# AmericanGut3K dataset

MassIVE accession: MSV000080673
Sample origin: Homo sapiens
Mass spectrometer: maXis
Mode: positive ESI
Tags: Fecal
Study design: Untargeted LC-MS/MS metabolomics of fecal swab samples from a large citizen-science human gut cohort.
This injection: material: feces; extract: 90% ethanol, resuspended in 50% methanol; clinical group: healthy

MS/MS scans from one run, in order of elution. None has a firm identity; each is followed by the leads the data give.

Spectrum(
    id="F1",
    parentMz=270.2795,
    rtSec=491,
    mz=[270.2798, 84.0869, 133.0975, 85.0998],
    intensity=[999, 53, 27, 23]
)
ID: Tentative composition C17H36NO+. A better scan would help confirm this.

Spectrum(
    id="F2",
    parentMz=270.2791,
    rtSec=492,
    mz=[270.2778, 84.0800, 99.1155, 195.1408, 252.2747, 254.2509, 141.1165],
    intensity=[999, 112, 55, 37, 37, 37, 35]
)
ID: Tentative composition C17H36NO+.

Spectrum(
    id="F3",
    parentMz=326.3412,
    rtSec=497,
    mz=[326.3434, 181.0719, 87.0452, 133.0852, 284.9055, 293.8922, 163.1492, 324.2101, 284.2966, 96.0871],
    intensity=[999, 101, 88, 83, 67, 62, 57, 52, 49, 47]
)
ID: Tentative composition C21H44NO+. A better scan would help confirm this.

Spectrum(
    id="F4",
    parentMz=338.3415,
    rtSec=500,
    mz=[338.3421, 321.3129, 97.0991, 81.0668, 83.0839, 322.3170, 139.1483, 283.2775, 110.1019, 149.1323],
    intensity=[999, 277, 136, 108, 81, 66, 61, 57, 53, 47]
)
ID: Probably FA 22:1 amide, C22H43NO, as [M+H]+.

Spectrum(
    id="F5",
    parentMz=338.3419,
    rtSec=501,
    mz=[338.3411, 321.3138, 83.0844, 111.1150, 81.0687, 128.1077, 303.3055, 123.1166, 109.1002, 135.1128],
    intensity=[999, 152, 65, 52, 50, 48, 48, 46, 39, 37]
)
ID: Tentatively the lipid FA 22:1 amide (C22H43NO, [M+H]+).
Annotated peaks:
  m/z 338.3411 C22H44NO+ precursor
  m/z 321.3138 C22H41O+ (loss of NH3)
  m/z 303.3055 C22H39+ (loss of H2O + NH3)
  m/z 128.1077 C7H14NO+
  m/z 123.1166 C9H15+
  m/z 109.1002 C8H13+
  m/z 83.0844 C6H11+
  m/z 81.0687 C6H9+

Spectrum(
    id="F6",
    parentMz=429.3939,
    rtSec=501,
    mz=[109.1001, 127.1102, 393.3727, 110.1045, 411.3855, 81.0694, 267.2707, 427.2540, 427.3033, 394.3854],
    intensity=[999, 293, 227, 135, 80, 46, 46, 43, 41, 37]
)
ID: Tentative composition C26H53O4+. A better scan would help confirm this.
Annotated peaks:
  m/z 393.3727 C26H49O2+ (loss of 2 H2O)
  m/z 109.1001 C8H13+
  m/z 81.0694 C6H9+

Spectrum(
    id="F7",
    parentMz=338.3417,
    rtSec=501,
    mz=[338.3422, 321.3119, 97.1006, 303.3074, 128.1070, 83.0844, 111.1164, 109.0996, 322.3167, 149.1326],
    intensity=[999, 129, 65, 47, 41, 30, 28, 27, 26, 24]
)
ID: The ion is C22H44NO+.
Annotated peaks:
  m/z 338.3422 C22H44NO+ precursor
  m/z 149.1326 C11H17+
  m/z 128.1070 C7H14NO+
  m/z 111.1164 C8H15+
  m/z 97.1006 C7H13+
  m/z 83.0844 C6H11+

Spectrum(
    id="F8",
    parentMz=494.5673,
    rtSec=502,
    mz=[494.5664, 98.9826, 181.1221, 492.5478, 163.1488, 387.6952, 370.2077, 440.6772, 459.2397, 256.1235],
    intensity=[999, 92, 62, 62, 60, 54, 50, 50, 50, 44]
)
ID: Tentative composition C34H72N+. A better scan would help confirm this.

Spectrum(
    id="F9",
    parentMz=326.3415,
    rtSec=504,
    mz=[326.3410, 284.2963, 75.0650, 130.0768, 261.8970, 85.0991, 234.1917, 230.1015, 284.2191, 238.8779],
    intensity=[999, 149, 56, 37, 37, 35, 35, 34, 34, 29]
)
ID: Tentative composition C21H44NO+.

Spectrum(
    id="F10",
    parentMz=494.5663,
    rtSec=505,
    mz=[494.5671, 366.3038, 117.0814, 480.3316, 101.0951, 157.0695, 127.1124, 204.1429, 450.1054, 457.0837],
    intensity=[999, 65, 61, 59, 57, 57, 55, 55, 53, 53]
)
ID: Tentative composition C34H72N+. A better scan would help confirm this.

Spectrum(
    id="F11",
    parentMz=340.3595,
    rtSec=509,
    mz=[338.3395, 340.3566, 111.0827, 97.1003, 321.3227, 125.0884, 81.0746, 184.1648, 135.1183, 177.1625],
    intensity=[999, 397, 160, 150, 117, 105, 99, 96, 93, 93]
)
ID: Tentative composition C22H46NO+. A better scan would help confirm this.

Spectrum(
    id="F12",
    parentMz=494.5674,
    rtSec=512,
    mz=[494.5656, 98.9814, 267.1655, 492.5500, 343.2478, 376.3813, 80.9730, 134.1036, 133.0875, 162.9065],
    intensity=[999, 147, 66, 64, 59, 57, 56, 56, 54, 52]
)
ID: Tentative composition C34H72N+. A better scan would help confirm this.

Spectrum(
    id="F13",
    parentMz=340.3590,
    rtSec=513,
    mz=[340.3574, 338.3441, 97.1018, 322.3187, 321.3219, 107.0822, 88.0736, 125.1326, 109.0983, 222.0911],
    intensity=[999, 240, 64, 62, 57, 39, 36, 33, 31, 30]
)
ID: The ion is C22H46NO+. A better scan would help confirm this.

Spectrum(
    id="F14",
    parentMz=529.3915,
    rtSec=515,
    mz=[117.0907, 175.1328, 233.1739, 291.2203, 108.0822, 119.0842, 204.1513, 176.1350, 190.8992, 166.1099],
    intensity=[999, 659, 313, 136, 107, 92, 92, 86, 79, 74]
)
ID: Tentative composition C33H53O5+. A better scan would help confirm this.
Annotated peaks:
  m/z 233.1739 C12H25O4+
  m/z 175.1328 C9H19O3+
  m/z 119.0842 C9H11+
  m/z 117.0907 C6H13O2+

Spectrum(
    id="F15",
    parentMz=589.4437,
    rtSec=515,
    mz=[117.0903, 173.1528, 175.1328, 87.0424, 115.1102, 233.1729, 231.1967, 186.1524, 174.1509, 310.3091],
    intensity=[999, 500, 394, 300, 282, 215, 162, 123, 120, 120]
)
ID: Tentative composition C36H61O6+. A better scan would help confirm this.
Annotated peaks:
  m/z 233.1729 C12H25O4+
  m/z 175.1328 C9H19O3+
  m/z 173.1528 C10H21O2+
  m/z 117.0903 C6H13O2+

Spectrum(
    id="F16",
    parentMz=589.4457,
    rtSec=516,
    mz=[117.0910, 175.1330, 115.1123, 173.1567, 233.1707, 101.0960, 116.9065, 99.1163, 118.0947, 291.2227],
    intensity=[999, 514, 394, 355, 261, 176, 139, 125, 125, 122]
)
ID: Tentative composition C36H61O6+. A better scan would help confirm this.
Annotated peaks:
  m/z 175.1330 C9H19O3+
  m/z 117.0910 C6H13O2+
  m/z 115.1123 C7H15O+
  m/z 101.0960 C6H13O+
  m/z 99.1163 C7H15+

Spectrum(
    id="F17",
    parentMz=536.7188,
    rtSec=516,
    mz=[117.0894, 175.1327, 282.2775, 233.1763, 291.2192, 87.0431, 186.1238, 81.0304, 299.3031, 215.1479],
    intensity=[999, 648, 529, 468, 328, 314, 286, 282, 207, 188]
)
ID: By mass alone: 87.0431 C4H7O2+. No formula scored well. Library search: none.

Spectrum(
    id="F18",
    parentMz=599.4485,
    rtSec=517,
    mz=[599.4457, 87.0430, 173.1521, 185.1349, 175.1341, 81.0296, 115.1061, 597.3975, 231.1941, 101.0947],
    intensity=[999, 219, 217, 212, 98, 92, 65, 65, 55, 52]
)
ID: Tentative composition C32H64NaO8+. A better scan would help confirm this.

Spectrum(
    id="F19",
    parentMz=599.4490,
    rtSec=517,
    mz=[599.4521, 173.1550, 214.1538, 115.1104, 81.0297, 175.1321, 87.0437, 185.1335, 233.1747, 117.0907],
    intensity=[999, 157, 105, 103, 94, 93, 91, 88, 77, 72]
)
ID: Tentative composition C32H64NaO8+. A better scan would help confirm this.

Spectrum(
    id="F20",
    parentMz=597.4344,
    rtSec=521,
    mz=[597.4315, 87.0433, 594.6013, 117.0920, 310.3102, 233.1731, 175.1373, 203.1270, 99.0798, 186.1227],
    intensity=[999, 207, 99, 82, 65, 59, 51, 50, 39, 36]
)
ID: Tentative composition C32H62NaO8+. Another ion of the same compound would help confirm this.

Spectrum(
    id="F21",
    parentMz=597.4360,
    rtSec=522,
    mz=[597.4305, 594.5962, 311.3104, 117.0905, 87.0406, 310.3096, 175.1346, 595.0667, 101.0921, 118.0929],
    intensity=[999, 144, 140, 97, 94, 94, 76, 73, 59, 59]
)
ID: Tentative composition C32H62NaO8+. Another ion of the same compound would help confirm this.

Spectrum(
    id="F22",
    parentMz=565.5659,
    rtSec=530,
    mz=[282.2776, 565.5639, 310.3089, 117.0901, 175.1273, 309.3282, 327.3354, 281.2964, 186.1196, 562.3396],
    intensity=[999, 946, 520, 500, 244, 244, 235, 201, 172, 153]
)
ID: [M+H]+ of C36H72N2O2; probably N-[2-(hexadecanoylamino)ethyl]octadecanamide, CCCCCCCCCCCCCCCCCC(=O)NCCNC(=O)CCCCCCCCCCCCCCC or a near isomer.
Possible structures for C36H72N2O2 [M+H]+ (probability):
  N-[2-(hexadecanoylamino)ethyl]octadecanamide, CCCCCCCCCCCCCCCCCC(=O)NCCNC(=O)CCCCCCCCCCCCCCC, p=0.72
  none of these, p=0.28
Annotated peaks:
  m/z 565.5639 C36H73N2O2+ precursor
  m/z 327.3354 C20H43N2O+
  m/z 310.3089 C20H40NO+
  m/z 282.2776 C18H36NO+
  m/z 117.0901 C6H13O2+

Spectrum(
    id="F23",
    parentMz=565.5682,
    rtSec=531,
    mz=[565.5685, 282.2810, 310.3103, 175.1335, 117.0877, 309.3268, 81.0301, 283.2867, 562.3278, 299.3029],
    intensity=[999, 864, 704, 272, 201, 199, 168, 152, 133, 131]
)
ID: Tentative composition C36H73N2O2+. A better scan would help confirm this.

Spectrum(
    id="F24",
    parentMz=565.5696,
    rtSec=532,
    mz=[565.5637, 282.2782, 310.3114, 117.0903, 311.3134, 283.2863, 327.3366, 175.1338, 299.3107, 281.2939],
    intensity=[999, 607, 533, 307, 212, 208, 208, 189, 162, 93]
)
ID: [M+H]+ of C36H72N2O2; probably N-[2-(hexadecanoylamino)ethyl]octadecanamide, CCCCCCCCCCCCCCCCCC(=O)NCCNC(=O)CCCCCCCCCCCCCCC or a near isomer. Likely class: Fatty Acyls. A better scan would help confirm this.
Possible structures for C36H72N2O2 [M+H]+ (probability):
  N-[2-(hexadecanoylamino)ethyl]octadecanamide, CCCCCCCCCCCCCCCCCC(=O)NCCNC(=O)CCCCCCCCCCCCCCC, p=0.73
  none of these, p=0.27
Annotated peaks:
  m/z 565.5637 C36H73N2O2+ precursor
  m/z 327.3366 C20H43N2O+
  m/z 310.3114 C20H40NO+
  m/z 282.2782 C18H36NO+
  m/z 281.2939 C18H37N2+
  m/z 117.0903 C6H13O2+

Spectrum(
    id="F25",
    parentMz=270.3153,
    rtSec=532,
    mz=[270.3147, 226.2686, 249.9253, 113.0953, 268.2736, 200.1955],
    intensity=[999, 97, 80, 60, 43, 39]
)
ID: Tentative composition C18H40N+.

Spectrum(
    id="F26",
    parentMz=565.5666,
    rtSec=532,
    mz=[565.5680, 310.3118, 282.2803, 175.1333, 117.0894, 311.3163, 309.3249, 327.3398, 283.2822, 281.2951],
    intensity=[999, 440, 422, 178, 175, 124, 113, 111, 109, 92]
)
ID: [M+H]+ of C36H72N2O2; probably N-[2-(hexadecanoylamino)ethyl]octadecanamide, CCCCCCCCCCCCCCCCCC(=O)NCCNC(=O)CCCCCCCCCCCCCCC or a near isomer. Likely class: Fatty Acyls.
Possible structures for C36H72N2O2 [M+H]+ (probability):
  N-[2-(hexadecanoylamino)ethyl]octadecanamide, CCCCCCCCCCCCCCCCCC(=O)NCCNC(=O)CCCCCCCCCCCCCCC, p=0.76
  none of these, p=0.24
Annotated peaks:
  m/z 565.5680 C36H73N2O2+ precursor
  m/z 310.3118 C20H40NO+
  m/z 309.3249 C20H41N2+
  m/z 282.2803 C18H36NO+
  m/z 281.2951 C18H37N2+

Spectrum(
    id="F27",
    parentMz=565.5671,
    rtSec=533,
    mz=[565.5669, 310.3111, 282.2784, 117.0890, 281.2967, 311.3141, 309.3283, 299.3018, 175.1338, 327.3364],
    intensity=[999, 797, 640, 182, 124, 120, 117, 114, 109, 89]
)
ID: [M+H]+ of C36H72N2O2; probably N-[2-(hexadecanoylamino)ethyl]octadecanamide, CCCCCCCCCCCCCCCCCC(=O)NCCNC(=O)CCCCCCCCCCCCCCC or a near isomer. A better scan would help confirm this.
Possible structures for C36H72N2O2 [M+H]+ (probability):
  N-[2-(hexadecanoylamino)ethyl]octadecanamide, CCCCCCCCCCCCCCCCCC(=O)NCCNC(=O)CCCCCCCCCCCCCCC, p=0.73
  none of these, p=0.27
Annotated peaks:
  m/z 565.5669 C36H73N2O2+ precursor
  m/z 327.3364 C20H43N2O+
  m/z 310.3111 C20H40NO+
  m/z 282.2784 C18H36NO+

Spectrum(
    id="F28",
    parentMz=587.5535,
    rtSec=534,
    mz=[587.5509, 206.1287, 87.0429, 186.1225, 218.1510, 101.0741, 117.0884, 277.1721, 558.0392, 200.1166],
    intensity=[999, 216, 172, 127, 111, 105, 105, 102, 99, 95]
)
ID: By mass alone: 87.0429 C4H7O2+. No formula scored well. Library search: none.

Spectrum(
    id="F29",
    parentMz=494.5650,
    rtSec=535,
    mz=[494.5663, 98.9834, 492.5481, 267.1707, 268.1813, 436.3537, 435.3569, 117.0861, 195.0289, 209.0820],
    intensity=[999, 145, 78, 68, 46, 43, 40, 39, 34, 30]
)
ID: Tentative composition C34H72N+. A better scan would help confirm this.

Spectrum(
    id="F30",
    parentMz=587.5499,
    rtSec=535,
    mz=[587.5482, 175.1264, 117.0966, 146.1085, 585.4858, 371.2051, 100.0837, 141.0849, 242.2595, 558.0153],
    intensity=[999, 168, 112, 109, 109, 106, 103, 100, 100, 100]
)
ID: The ion is C36H72N2NaO2+. Another ion of the same compound would help confirm this.

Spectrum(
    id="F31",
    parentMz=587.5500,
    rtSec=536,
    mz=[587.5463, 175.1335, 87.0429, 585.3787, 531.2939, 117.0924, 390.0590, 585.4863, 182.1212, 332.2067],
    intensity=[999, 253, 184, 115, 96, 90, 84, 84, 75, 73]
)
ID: Tentative composition C36H72N2NaO2+. Another ion of the same compound would help confirm this.

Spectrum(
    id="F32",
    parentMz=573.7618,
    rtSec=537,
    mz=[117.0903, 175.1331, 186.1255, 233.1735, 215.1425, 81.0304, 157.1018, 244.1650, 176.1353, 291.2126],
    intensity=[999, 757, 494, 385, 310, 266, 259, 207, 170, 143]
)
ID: By mass alone: 157.1018 C12H13+. No formula scored well. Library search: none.

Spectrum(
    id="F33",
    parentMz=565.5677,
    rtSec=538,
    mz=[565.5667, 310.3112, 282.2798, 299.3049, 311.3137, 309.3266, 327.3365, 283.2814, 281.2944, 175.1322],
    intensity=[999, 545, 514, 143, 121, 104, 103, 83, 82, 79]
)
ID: [M+H]+ of C36H72N2O2; probably N-[2-(hexadecanoylamino)ethyl]octadecanamide, CCCCCCCCCCCCCCCCCC(=O)NCCNC(=O)CCCCCCCCCCCCCCC or a near isomer.
Possible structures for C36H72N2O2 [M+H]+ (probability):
  N-[2-(hexadecanoylamino)ethyl]octadecanamide, CCCCCCCCCCCCCCCCCC(=O)NCCNC(=O)CCCCCCCCCCCCCCC, p=0.72
  none of these, p=0.28
Annotated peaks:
  m/z 565.5667 C36H73N2O2+ precursor
  m/z 327.3365 C20H43N2O+
  m/z 310.3112 C20H40NO+
  m/z 309.3266 C20H41N2+
  m/z 299.3049 C18H39N2O+
  m/z 282.2798 C18H36NO+
  m/z 281.2944 C18H37N2+

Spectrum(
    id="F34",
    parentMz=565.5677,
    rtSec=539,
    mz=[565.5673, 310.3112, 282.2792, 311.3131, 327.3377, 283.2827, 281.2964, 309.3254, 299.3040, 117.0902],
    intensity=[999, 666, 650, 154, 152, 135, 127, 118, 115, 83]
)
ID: [M+H]+ of C36H72N2O2; probably N-[2-(hexadecanoylamino)ethyl]octadecanamide, CCCCCCCCCCCCCCCCCC(=O)NCCNC(=O)CCCCCCCCCCCCCCC or a near isomer. Likely class: Fatty Acyls.
Possible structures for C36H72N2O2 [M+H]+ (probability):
  N-[2-(hexadecanoylamino)ethyl]octadecanamide, CCCCCCCCCCCCCCCCCC(=O)NCCNC(=O)CCCCCCCCCCCCCCC, p=0.73
  none of these, p=0.27
Annotated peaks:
  m/z 565.5673 C36H73N2O2+ precursor
  m/z 327.3377 C20H43N2O+
  m/z 310.3112 C20H40NO+
  m/z 309.3254 C20H41N2+
  m/z 299.3040 C18H39N2O+
  m/z 282.2792 C18H36NO+
  m/z 281.2964 C18H37N2+
  m/z 117.0902 C6H13O2+
